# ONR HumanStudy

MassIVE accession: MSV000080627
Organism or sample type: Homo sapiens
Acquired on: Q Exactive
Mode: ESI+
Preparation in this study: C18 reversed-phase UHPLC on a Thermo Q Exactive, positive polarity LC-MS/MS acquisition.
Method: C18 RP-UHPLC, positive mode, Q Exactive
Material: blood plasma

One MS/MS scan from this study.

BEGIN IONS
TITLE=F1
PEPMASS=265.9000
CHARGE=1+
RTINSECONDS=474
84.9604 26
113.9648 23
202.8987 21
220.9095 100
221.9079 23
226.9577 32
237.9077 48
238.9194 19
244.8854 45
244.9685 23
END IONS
Likely inorganic or metal-containing ion. Estimated probability 0.80.
